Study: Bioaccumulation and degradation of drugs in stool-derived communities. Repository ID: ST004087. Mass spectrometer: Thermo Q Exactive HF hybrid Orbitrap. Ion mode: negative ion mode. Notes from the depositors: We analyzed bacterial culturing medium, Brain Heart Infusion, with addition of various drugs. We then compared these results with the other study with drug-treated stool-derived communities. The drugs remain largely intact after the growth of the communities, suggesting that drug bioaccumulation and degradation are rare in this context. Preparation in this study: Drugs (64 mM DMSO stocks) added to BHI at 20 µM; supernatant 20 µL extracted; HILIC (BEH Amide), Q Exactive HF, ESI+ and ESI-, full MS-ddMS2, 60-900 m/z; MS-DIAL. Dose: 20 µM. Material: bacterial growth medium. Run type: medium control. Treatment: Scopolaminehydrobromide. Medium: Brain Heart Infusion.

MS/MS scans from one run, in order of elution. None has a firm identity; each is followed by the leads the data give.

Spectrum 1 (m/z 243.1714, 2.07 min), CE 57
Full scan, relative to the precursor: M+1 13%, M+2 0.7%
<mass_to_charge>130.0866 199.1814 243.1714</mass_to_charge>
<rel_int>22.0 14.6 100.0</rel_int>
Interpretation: Ion C12H23N2O3-, likely [M-H]- of C12H24N2O3; structure open. Likely class: Carboxylic acids and derivatives. (p = 1.00).
Structure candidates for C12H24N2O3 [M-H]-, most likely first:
  Leucylleucine, CC(C)CC(N)C(=O)NC(CC(C)C)C(=O)O (30%)
  H-Leu-Ile-OH, CCC(C)C(NC(=O)C(N)CC(C)C)C(=O)O (13%)
  H-Ile-Leu-OH, CCC(C)C(N)C(=O)NC(CC(C)C)C(=O)O (5%)
  Isoleucylisoleucine, CCC(C)C(N)C(=O)NC(C(=O)O)C(C)CC (4%)
  something else (48%)
Peaks:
  243.1714 C12H23N2O3- precursor
  199.1814 C11H23N2O- (CO2 lost)
  130.0866 C6H12NO2- (C6H11NO lost)

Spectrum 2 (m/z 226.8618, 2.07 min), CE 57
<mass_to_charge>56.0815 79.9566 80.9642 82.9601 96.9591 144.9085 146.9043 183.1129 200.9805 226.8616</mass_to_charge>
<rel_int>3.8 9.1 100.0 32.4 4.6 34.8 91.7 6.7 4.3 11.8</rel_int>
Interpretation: Reads as inorganic or metal-containing ion. (p = 0.80) The spectrum may be mixed.

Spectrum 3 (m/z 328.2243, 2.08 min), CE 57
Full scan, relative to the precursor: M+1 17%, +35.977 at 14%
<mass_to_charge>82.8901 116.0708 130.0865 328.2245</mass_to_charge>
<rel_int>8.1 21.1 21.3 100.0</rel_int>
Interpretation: Ion C16H30N3O4-, likely [M-H]- of C16H31N3O4; structure open. This scan alone may not settle the call. (p = 0.91).
Peaks:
  328.2245 C16H30N3O4- precursor
  130.0865 C6H12NO2- (C10H18N2O2 lost)
  116.0708 C5H10NO2-

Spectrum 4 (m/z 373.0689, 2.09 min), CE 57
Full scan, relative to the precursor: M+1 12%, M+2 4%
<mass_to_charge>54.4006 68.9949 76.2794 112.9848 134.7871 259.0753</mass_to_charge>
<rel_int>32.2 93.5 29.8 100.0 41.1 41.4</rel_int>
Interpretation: The ion is C12H16F3N2O6S-. Likely class: Carboxylic acids and derivatives. This ion alone may not settle the call. (p = 0.98).
Peaks:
  68.9949 CF3-

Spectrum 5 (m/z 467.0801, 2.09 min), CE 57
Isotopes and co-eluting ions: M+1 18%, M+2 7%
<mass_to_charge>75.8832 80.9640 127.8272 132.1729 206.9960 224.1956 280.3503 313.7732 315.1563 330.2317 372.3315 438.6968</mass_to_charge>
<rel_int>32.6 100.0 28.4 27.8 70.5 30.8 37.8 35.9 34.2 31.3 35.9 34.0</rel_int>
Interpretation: Reads as inorganic or metal-containing ion. This scan alone may not settle the call. (p = 0.78)

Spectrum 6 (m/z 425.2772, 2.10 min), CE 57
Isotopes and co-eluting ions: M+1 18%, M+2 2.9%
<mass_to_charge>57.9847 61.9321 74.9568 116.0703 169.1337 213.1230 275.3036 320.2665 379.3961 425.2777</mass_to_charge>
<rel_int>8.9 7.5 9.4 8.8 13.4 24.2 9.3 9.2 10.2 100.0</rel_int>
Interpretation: Ion C21H37N4O5-, likely [M-H]- of C21H38N4O5; structure open. This scan alone may not settle the call. (p = 0.78).
Structure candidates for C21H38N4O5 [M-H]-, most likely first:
  CC(C)CC(NC(=O)C(N)C(C)C)C(=O)N1CCCC1C(=O)NC(C(=O)O)C(C)C (8%)
  CCC(C)C(NC(=O)C(N)C(C)C)C(=O)N1CCCC1C(=O)NC(C(=O)O)C(C)C (in silico) (3%)
  CC(C)CC(N)C(=O)NC(C(=O)N1CCCC1C(=O)NC(C(=O)O)C(C)C)C(C)C (in silico) (3%)
  something else (86%)
Peaks:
  425.2777 C21H37N4O5- precursor
  320.2665 C19H34N3O- (C2H3NO4 lost)
  213.1230 C10H17N2O3-
  169.1337 C9H17N2O-
  116.0703 C5H10NO2-

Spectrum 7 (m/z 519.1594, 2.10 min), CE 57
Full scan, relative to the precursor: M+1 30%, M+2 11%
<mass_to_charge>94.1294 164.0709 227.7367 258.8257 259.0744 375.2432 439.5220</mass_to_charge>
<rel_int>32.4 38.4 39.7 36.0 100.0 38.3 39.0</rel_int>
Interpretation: The ion is C20H31N4O8S2-. This ion alone may not settle the call. Some main peaks are unassigned, so the spectrum may be mixed.

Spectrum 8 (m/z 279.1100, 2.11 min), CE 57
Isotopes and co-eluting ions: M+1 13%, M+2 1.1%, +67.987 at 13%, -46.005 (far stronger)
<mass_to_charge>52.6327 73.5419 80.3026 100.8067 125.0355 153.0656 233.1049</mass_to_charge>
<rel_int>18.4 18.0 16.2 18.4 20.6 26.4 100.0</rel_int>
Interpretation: The ion is C12H15N4O4-. This scan alone may not settle the call.

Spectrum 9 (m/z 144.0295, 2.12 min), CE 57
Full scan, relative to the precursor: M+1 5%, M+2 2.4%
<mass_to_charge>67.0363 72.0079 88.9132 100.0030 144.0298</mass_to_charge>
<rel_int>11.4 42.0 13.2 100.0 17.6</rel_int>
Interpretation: Ion C5H6NO4-, likely [M-H]- of C5H7NO4; structure open. (p = 0.73).
Peaks:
  144.0298 C5H6NO4- precursor
  100.0030 C3H2NO3- (C2H4O lost)
  72.0079 C2H2NO2- (C3H4O2 lost)

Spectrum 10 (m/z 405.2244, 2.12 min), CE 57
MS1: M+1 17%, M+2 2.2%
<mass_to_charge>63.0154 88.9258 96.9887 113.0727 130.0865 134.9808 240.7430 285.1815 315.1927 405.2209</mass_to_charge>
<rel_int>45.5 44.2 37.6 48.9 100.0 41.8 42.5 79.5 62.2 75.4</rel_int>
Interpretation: Ion C18H33N2O8-, likely [M-H]- of C18H34N2O8; structure open. This scan alone may not settle the call. (p = 0.76).
Peaks:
  405.2209 C18H33N2O8- precursor
  315.1927 C15H27N2O5- (C3H6O3 lost)
  285.1815 C14H25N2O4- (C4H8O4 lost)
  130.0865 C6H12NO2-

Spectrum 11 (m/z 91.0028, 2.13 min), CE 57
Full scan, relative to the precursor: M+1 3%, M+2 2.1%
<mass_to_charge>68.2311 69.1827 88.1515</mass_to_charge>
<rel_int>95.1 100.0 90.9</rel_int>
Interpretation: Reads as inorganic or metal-containing ion. This scan alone may not settle the call. (p = 0.78)

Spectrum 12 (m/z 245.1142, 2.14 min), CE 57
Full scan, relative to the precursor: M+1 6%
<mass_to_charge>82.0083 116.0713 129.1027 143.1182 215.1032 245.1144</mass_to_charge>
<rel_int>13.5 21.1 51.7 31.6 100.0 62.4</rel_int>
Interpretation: Ion C10H17N2O5-, likely [M-H]- of C10H18N2O5; structure open. Likely class: Carboxylic acids and derivatives. This scan alone may not settle the call. (p = 0.92).
Structure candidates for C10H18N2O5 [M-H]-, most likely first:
  CC(=O)NC(CO)C(=O)NC(C(=O)O)C(C)C (in silico) (15%)
  something else (85%)
Peaks:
  245.1144 C10H17N2O5- precursor
  215.1032 C9H15N2O4- (CH2O lost)
  143.1182 C7H15N2O- (C3H2O4 lost)
  129.1027 C6H13N2O- (C4H4O4 lost)
  116.0713 C5H10NO2- (C5H7NO3 lost)

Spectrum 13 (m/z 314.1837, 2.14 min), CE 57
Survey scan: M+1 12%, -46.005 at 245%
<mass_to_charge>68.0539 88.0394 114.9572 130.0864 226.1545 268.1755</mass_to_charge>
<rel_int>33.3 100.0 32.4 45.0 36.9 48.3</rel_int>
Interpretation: Ion formula probably C13H24N5O4-. This ion alone may not settle the call. (p = 0.81).
Peaks:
  268.1755 C12H22N5O2- (CH2O2 lost)
  226.1545 C11H20N3O2- (C2H4N2O2 lost)
  130.0864 C6H12NO2- (C7H12N4O2 lost)
  88.0394 C3H6NO2-

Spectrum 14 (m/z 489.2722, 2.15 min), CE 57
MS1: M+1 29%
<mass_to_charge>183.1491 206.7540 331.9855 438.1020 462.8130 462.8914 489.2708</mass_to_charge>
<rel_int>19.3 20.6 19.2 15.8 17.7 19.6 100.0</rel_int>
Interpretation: Ion formula probably C25H37N4O6-. This scan alone may not settle the call.

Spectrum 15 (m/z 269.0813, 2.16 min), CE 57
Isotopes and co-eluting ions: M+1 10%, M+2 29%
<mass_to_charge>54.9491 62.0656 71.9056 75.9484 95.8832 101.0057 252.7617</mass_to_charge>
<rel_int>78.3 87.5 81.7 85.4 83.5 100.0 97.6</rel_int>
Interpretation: The ion is C11H14ClN4O2-. This ion alone may not settle the call. Some main peaks are unassigned, so the spectrum may be mixed.
